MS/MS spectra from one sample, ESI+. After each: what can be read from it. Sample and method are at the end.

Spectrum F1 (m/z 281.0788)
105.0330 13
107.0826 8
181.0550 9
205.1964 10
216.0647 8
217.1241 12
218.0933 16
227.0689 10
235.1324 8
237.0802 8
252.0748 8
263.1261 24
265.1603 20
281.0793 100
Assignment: Ion formula probably C15H14NaO4+. This scan alone may not settle the call. Retention time: 3.8 min.

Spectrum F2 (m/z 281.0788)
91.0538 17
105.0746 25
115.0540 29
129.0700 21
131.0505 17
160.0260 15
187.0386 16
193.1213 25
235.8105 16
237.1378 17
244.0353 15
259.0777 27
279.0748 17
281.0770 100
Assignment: Ion formula probably C15H14NaO4+. Much of the strong signal is not assigned to this ion. Retention time: 3.8 min.

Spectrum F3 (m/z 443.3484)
146.0840 10 C9H10N2+•
175.0388 10 C10H7O3+
185.0620 7
197.0800 9 C10H13O4+
207.1182 9
245.0800 14
247.1165 9
267.0629 8
267.1052 9
280.2642 100 C18H34NO+
281.2647 20
298.2730 34 C18H36NO2+
423.1970 8
441.2263 22
Assignment: Ion C24H47N2O5+, likely [M+H]+ of C24H46N2O5; structure open. (p = 0.75). Retention time: 3.8 min.
Ranked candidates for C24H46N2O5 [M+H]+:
CCC1CCCC(C)CCC(OC2OC(C)C(O)C(N)C2O)C(CC)CCCNC1=O, p=38%
CCC1CCCC(CC)C(=O)NCCCC(C)C(OC2OC(C)C(O)C(N)C2O)CC1, p=13%
something else, p=49%

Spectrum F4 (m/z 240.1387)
105.0342 8 C7H5O+
105.0697 95 C8H9+
106.0747 8
118.0667 7
130.0639 6 C9H8N+
167.0309 6
173.0580 6
175.0413 9
187.0450 6
189.0532 15
201.0548 5
222.1265 13 C16H16N+ (loss of H2O)
228.0776 6
240.1385 100 precursor
Assignment: Ion formula probably C16H18NO+. This spectrum alone may not be enough to confirm it. (p = 0.68). Retention time: 4.0 min.
Ranked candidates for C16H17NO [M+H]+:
1-phenyl-2-(2-phenylethylamino)ethanone, O=C(CNCCc1ccccc1)c1ccccc1, p=33%
something else, p=67%

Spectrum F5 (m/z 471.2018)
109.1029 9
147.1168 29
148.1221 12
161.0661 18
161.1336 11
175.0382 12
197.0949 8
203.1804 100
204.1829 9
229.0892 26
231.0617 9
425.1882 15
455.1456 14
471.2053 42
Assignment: Ion formula C26H31O8+; adduct and structure open. This scan alone may not settle the call. Retention time: 4.0 min.

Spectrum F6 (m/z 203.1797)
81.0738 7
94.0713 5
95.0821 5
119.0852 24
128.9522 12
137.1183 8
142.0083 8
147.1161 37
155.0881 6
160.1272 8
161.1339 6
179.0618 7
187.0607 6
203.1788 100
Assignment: Ion formula C15H23+; adduct and structure open. Retention time: 4.0 min.

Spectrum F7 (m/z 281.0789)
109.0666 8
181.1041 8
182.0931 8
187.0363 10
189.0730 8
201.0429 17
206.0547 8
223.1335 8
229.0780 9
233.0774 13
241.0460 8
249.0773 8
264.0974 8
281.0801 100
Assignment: No confident formula. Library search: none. Retention time: 4.0 min.

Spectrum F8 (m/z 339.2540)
105.0683 8
119.0855 8 C9H11+
135.0768 8
143.0872 7
147.1202 8
150.0543 7
159.1136 18
161.1325 100 C12H17+
179.1432 35 C12H19O+
201.1636 27
219.1722 31
282.0943 15
321.2416 12 C20H33O3+ (loss of H2O)
339.2494 10 precursor
Assignment: Ion formula C20H35O4+; adduct and structure open. This scan alone may not settle the call. (p = 0.93). Retention time: 4.1 min.

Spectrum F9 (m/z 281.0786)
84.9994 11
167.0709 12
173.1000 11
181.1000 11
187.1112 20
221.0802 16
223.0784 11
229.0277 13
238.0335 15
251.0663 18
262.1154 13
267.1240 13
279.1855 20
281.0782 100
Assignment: Ion formula probably C15H14NaO4+. This scan alone may not settle the call. Retention time: 4.1 min.

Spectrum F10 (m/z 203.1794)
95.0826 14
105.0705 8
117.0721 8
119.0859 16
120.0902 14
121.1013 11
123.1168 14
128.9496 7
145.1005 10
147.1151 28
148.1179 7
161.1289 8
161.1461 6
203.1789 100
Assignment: Ion formula C15H23+; adduct and structure open. Retention time: 4.1 min.

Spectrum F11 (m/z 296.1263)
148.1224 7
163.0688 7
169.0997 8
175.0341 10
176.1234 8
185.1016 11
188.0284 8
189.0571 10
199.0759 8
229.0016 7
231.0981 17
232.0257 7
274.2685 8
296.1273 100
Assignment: No confident formula. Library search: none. Retention time: 4.1 min.

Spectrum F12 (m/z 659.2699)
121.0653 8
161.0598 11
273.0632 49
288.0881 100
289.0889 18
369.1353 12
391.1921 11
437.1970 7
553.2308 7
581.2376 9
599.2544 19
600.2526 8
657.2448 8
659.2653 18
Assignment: No confident formula. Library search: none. Retention time: 4.1 min.

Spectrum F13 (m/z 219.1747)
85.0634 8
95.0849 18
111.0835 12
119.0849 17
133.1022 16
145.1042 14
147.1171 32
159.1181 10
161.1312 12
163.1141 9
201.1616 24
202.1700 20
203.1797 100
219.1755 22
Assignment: Ion formula C15H23O+; adduct and structure open. Retention time: 4.1 min.

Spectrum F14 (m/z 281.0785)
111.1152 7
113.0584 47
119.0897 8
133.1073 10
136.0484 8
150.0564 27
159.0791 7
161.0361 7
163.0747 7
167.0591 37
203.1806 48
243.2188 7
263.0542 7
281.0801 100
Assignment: No confident formula. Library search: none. Retention time: 4.2 min.

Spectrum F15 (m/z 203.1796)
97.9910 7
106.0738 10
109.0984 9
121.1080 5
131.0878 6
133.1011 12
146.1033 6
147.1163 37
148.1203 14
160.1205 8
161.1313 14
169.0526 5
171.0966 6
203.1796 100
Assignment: Ion formula C15H23+; adduct and structure open. Retention time: 4.2 min.

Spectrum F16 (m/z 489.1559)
161.0601 13 C10H9O2+
175.0390 55 C10H7O3+
176.0417 12
189.0176 16
189.0550 18 C11H9O3+
201.0534 14 C12H9O3+
229.0893 13
241.0859 24 C15H13O3+
243.1013 41 C15H15O3+
259.0958 50 C15H15O4+
267.1018 55 C17H15O3+
268.1052 15
285.1122 100 C17H17O4+
286.1182 20
Assignment: Ion formula probably C28H25O8+. This scan alone may not settle the call. (p = 0.70). Retention time: 4.2 min.

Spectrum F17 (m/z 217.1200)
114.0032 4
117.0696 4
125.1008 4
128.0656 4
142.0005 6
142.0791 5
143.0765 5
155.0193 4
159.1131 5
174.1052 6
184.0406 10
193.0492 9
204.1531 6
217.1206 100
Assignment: Ion formula C12H18NaO2+; adduct and structure open. This ion alone may not settle the call. Retention time: 4.3 min.

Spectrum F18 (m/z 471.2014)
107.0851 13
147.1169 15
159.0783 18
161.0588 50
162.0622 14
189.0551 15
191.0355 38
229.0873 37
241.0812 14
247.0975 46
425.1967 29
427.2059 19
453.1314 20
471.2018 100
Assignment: Ion formula C26H31O8+; adduct and structure open. This scan alone may not settle the call. Retention time: 4.3 min.

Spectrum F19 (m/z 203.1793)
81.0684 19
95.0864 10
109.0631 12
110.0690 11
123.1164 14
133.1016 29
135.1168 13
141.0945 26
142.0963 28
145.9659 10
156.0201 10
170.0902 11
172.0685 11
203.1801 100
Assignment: Ion formula C15H23+; adduct and structure open. Retention time: 4.4 min.

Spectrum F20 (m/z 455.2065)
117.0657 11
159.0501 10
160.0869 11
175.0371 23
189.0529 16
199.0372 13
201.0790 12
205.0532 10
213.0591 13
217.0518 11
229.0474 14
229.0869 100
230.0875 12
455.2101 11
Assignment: By mass alone: 117.0657 C4H9N2O2+. No confident formula. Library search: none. Retention time: 4.5 min.

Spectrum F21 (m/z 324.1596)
77.0389 4
105.0329 100 C7H5O+
106.0372 6
202.1217 7 C13H16NO+
239.0700 10 C15H11O3+ (loss of C5H11N)
241.0501 8
253.0849 6 C16H13O3+ (loss of C4H9N)
255.0640 10
259.0978 5
271.0969 15
281.0770 11
285.1107 7
297.1076 8
324.1594 8 precursor
Assignment: Ion formula probably C20H22NO3+. This scan alone may not settle the call. (p = 0.85). Retention time: 4.5 min.

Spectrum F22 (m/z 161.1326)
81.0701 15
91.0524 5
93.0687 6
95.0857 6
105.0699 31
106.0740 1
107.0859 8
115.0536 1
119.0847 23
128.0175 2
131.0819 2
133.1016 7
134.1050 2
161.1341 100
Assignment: Neutral losses: C2H4 to 133.1016, C3H6 to 119.0847, C4H8 to 105.0699, C5H8 to 93.0687. Formula candidates: C12H17+ 0.92. If C12H17+: fragments: 133.1016 C10H13+, 119.0847 C9H11+, 107.0859 C8H11+, 105.0699 C8H9+, 95.0857 C7H11+, 81.0701 C6H9+. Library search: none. Retention time: 4.5 min.

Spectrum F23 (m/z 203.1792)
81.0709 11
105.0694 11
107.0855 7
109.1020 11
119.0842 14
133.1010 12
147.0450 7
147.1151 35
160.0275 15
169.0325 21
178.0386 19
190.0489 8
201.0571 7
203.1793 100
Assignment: Ion formula C15H23+; adduct and structure open. This scan alone may not settle the call. Retention time: 4.5 min.

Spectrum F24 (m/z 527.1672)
245.0803 9 C14H13O4+
246.0846 4
262.1153 3
267.0632 100 C14H12NaO4+
268.0665 17
281.0782 38 C15H14NaO4+
282.0832 5
283.0939 92 C15H16NaO4+
284.0980 15
285.0748 18 C16H13O5+
286.0755 4
299.0871 8 C15H16NaO5+
301.1041 17 C15H18NaO5+
302.1039 4
Assignment: Ion C29H28NaO8+, likely [M+Na]+ of C29H28O8; structure open. (p = 0.76). Retention time: 4.5 min.

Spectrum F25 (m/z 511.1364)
265.0843 3
267.0629 100 C14H12NaO4+
268.0663 16
285.0737 17 C14H14NaO5+
286.0775 2
Assignment: Ion formula probably C28H24NaO8+. (p = 0.67). Retention time: 4.5 min.

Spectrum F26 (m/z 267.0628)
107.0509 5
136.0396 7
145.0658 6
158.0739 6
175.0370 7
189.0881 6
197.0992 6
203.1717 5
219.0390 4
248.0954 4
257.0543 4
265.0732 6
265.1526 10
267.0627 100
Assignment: Ion formula C14H12NaO4+; adduct and structure open. This ion alone may not settle the call. Retention time: 4.6 min.

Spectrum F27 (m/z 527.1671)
199.1116 10 C14H15O+
265.0875 3
267.0623 43 C14H12NaO4+
268.0652 7
281.0780 100 C15H14NaO4+
282.0818 15
283.0923 15 C15H16NaO4+
284.0972 4
285.0739 10 C14H14NaO5+
299.0881 17 C15H16NaO5+
300.0922 3
525.1144 3
525.1495 6
525.2064 3
Assignment: Ion C29H28NaO8+, likely [M+Na]+ of C29H28O8; structure open. This scan alone may not settle the call. (p = 0.71). Retention time: 4.6 min.

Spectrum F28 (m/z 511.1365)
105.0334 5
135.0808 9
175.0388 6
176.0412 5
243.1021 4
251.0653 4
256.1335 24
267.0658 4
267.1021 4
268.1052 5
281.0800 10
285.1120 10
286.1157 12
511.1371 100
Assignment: By mass alone: 135.0808 C9H11O+. No confident formula. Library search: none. Retention time: 4.6 min.

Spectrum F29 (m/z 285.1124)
123.0806 17 C8H11O+
147.0432 18 C9H7O2+
163.0379 22 C9H7O3+
175.0388 100 C10H7O3+
187.0379 8 C11H7O3+ (loss of C6H10O)
189.0539 15 C11H9O3+ (loss of C6H8O)
201.0549 15 C12H9O3+ (loss of C5H8O)
241.0864 25 C15H13O3+ (loss of C2H4O)
243.1025 77
244.1056 9
267.1014 94 C17H15O3+ (loss of H2O)
268.1065 24
273.0634 17
285.1132 33 precursor
Assignment: Ion C17H17O4+, likely [M+H]+ of C17H16O4; structure open. (p = 0.86). Retention time: 4.6 min.

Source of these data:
Organism or sample type: Citrus sinensis
MS platform: maXis 4G
Study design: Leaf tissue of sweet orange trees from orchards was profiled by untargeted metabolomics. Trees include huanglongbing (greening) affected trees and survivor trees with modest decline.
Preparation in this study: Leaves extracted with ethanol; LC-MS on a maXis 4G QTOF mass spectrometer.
Material: leaf
Method: maXis 4G LC-MS
Extract: ethanol
Project: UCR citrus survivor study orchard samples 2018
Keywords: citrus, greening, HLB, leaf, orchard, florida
